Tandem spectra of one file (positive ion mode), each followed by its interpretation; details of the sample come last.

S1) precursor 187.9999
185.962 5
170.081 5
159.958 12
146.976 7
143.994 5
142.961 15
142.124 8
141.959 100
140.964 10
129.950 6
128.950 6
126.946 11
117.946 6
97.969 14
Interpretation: Precursor loses C2H6O to 141.959. Tentative formulas, best first: C6H6NO4S+ (36% of fragment height). Retention 156 s.

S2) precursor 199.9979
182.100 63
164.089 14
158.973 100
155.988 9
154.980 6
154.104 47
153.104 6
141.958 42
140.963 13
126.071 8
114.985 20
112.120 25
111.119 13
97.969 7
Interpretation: Unknown. Retention 204 s.

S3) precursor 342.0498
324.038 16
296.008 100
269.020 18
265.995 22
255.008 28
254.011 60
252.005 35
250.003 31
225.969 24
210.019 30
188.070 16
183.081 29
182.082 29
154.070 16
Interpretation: Precursor loses H2O to 324.038, C2H6O to 296.008. Retention 211 s.

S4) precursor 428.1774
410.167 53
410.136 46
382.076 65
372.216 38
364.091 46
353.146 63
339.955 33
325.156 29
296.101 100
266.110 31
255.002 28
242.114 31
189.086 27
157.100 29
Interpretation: Precursor loses H2O to 410.167, C2H5NO2 to 353.146. Retention 224 s.

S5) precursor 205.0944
205.096 29 C11H13N2O2+ precursor
188.070 100 C11H10NO2+ loss of NH3
186.993 6
160.098 12
159.976 20
159.138 5
159.033 12
159.008 5
158.974 30
149.137 5
149.023 43
146.059 15 C9H8NO+ loss of C2H5NO
141.067 5 C6H9N2O2+ loss of C5H4
114.984 6
Interpretation: Ion formula probably C11H13N2O2+. (p = 0.70). Retention 339 s.

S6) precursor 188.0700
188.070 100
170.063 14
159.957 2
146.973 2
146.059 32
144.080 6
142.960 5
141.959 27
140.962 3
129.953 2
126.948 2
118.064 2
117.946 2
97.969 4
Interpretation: Composition C11H10NO2+; not identified further. Retention 352 s.

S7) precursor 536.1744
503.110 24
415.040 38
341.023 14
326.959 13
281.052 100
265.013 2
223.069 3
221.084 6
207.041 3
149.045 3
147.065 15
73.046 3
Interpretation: Reads as siloxane background ion. (p = 0.95). Retention 409 s.

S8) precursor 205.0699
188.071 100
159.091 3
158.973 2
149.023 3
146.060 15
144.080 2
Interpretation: Ion formula probably C6H14NaO6+. Much of the strong signal is not assigned to this ion. Retention 413 s.

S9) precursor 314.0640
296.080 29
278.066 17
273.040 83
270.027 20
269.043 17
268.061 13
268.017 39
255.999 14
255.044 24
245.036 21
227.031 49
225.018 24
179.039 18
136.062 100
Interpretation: Precursor loses CH3NO to 269.043, CH2O2 to 268.061. Retention 506 s.

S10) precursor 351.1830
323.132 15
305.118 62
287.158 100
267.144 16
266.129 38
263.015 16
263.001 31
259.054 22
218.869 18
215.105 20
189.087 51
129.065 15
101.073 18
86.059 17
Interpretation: By mass alone: 86.059 C4H8NO+. Retention 527 s.

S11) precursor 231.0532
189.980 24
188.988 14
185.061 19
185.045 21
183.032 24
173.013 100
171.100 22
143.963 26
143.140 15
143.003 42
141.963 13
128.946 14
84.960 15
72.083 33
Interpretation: Unassigned. Retention 537 s.

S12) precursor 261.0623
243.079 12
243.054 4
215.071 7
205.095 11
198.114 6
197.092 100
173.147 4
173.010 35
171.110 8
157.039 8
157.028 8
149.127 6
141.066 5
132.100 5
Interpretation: Tentative formulas, best first: C9H14N2O5P+ (53% of fragment height). Retention 537 s.

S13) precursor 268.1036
268.103 100 C10H14N5O4+ precursor
204.089 2
136.063 82 C5H6N5+
Interpretation: Likely formula C10H13N5O4 ([M+H]+, ion C10H14N5O4+). A better scan would help confirm this. (p = 0.72). Retention 537 s.
Chance of each structure for C10H13N5O4 [M+H]+: 2-(6-aminopurin-9-yl)-5-methoxyoxolane-3,4-diol, COC1OC(n2cnc3c(N)ncnc32)C(O)C1O 12%; Adenosine, Nc1ncnc2c1ncn2C1OC(CO)C(O)C1O 4%; 2-(hydroxymethyl)-5-(2-imino-1H-purin-9-yl)oxolane-3,4-diol, N=c1nc2c(c[nH]1)ncn2C1OC(CO)C(O)C1O 3%; none of these 81%

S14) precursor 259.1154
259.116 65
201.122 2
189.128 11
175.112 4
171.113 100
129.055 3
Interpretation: Ion formula probably C10H20NaO6+. Another ion of the same compound would help confirm this. Much of the strong signal is not assigned to this ion. Retention 543 s.

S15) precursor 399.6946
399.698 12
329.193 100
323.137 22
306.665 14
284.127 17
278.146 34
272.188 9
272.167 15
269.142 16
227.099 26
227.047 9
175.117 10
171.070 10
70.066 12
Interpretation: By mass alone: 70.066 C4H8N+. Retention 545 s.

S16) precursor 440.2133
440.215 100 C19H30N5O7+ precursor
422.202 6 C19H28N5O6+ loss of H2O
422.146 3
394.120 4
383.190 9 C17H27N4O6+ loss of C2H3NO
338.068 4
325.151 21 C14H21N4O5+
286.141 35 C12H20N3O5+
268.133 8 C17H18NO2+
250.111 2
189.089 3
171.078 3 C7H11N2O3+
155.081 17 C7H11N2O2+
127.086 11 C6H11N2O+
Interpretation: Tentatively NCC(=O)N1CCCC1C(=O)N1CC(O)CC1C(=O)NCC(=O)N1CCCC1C(=O)O or a related isomer (C19H29N5O7, [M+H]+). (p = 0.68). Retention 550 s.
Chance of each structure for C19H29N5O7 [M+H]+: NCC(=O)N1CCCC1C(=O)N1CC(O)CC1C(=O)NCC(=O)N1CCCC1C(=O)O 68%; none of these 32%

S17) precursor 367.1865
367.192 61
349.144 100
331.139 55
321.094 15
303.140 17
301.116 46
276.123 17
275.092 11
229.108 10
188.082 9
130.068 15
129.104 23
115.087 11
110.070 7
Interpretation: Precursor loses C3H9NO2 to 276.123. By mass alone: 129.104 C6H13N2O+, 115.087 C5H11N2O+. Retention 552 s.

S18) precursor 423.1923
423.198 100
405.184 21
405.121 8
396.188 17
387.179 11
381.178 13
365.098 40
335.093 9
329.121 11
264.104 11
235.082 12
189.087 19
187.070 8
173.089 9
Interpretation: Precursor loses H2O to 405.184. Retention 553 s.

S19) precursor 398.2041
398.202 100 C17H28N5O6+ precursor
380.200 12
380.180 31
322.019 12
283.142 43 C12H19N4O4+
270.135 17
255.146 18 C11H19N4O3+
228.098 17 C9H14N3O4+
226.121 43
226.083 33 C9H12N3O4+
173.092 76 C7H13N2O3+
155.079 34
116.070 30 C5H10NO2+
70.067 12
Interpretation: Ion formula probably C17H28N5O6+. (p = 0.57). Retention 555 s.
Chance of each structure for C17H27N5O6 [M+H]+: CC(NC(=O)C1CCCN1C(=O)CN)C(=O)NCC(=O)N1CCCC1C(=O)O 12%; NC(=O)CCC(NC(=O)C1CCCN1)C(=O)NCC(=O)N1CCCC1C(=O)O (in silico) 5%; none of these 83%

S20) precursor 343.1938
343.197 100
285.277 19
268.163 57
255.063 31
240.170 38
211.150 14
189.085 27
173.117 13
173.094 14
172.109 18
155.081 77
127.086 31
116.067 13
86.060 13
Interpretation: Precursor loses C2H5NO2 to 268.163, C5H8O4 to 211.150. By mass alone: 86.060 C4H8NO+. Retention 557 s.

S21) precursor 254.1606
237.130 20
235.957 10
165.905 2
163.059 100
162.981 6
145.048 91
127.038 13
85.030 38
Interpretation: Ion formula probably C10H24NO6+. Much of the strong signal is not assigned to this ion. Retention 559 s.

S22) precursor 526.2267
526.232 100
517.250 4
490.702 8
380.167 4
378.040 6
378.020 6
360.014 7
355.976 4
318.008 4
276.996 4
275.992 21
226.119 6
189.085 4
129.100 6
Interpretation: Precursor loses C6H10O4 to 380.167. Retention 560 s.

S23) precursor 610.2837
610.284 100 C26H40N7O10+ precursor
592.271 3 C26H38N7O9+ loss of H2O
553.292 2
553.253 9 C25H37N4O10+ loss of CH3N3
456.210 13
422.200 8
343.166 2 C19H23N2O4+
325.146 6
286.140 23
268.126 3 C7H18N5O6+
250.121 3
189.085 3
155.082 4 C7H11N2O2+
127.087 2 C6H11N2O+
Interpretation: Tentatively NCC(=O)N1CCCC1C(=O)N1CC(O)CC1C(=O)NCC(=O)N1CCCC1C(=O)N1CC(O)CC1C(=O)NCC(=O)O or a related isomer (C26H39N7O10, [M+H]+). (p = 0.62). Retention 566 s.
Chance of each structure for C26H39N7O10 [M+H]+: NCC(=O)N1CCCC1C(=O)N1CC(O)CC1C(=O)NCC(=O)N1CCCC1C(=O)N1CC(O)CC1C(=O)NCC(=O)O 62%; none of these 38%

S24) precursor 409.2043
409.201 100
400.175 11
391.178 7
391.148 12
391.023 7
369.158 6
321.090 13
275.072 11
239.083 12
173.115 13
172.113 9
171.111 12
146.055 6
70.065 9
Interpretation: By mass alone: 70.065 C4H8N+. Retention 567 s.

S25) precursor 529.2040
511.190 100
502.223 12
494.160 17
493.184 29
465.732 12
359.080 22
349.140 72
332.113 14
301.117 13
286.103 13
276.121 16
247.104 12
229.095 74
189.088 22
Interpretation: Precursor loses 2 H2O to 493.184, C6H12O6 to 349.140. Retention 568 s.

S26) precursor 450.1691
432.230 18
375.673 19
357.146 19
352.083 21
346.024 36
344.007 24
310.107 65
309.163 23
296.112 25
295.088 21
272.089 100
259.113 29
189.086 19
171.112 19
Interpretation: No confident match or formula. Retention 571 s.

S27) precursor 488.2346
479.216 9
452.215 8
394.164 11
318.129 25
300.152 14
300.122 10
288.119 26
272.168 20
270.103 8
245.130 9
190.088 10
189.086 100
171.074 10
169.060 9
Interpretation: No annotation. Retention 572 s.

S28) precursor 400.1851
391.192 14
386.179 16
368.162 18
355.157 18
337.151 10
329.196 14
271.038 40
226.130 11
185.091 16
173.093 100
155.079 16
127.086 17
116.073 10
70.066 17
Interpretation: Precursor loses CH4O to 368.162. By mass alone: 70.066 C4H8N+. Retention 574 s.

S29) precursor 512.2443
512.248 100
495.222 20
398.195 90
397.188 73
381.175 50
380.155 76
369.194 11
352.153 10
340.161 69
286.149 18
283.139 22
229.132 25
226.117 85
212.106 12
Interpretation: Precursor loses NH3 to 495.222. Tentative formulas, best first: C23H39NNaO10+ (100% of fragment height). Retention 577 s.

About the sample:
Organism: Aspergillus sydowii
Mass spectrometer: TripleTOF 5600
Strain: EXF-12860
Time: 4 days
Material: culture supernatant
Method: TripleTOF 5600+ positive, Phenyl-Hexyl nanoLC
Treatment: 1 M NaCl (optimal)
Study: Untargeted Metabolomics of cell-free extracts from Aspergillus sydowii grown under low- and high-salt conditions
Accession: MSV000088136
